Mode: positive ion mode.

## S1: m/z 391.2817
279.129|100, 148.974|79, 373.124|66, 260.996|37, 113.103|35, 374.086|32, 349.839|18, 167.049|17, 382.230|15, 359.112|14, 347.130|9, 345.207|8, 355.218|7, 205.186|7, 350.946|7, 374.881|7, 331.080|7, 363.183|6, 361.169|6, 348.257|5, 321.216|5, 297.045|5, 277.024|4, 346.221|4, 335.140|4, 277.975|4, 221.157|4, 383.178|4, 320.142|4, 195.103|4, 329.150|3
Best ion formula, uncertain: C24H39O4+. This scan alone may not settle the call. Some main peaks are unassigned, so the spectrum may be mixed. Eluted at 6.8 min.

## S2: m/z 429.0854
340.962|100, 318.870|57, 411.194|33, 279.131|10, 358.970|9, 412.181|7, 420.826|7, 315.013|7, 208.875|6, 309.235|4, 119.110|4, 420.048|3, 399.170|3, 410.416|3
Reads as siloxane background ion. This scan alone may not settle the call. Estimated probability 0.93. Eluted at 7.0 min.

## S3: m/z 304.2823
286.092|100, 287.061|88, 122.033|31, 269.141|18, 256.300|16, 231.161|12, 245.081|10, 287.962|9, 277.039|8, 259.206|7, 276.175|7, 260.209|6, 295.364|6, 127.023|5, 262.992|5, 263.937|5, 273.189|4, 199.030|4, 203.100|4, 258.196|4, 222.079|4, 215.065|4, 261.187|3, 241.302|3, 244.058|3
Best ion formula, uncertain: C17H38NO3+. This scan alone may not settle the call. Some main peaks are unassigned, so the spectrum may be mixed. Eluted at 7.1 min.

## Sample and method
Source: Homo sapiens
Instrument: LTQ Orbitrap Velos
Preparation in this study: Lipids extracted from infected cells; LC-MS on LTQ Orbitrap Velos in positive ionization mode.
Sample: method: lipidomics, positive ionization, LTQ Orbitrap Velos; time: 60 h post-infection; treatment: icSARS-CoV infection; material: cells; strain: 2B4; dose: MOI 5
Data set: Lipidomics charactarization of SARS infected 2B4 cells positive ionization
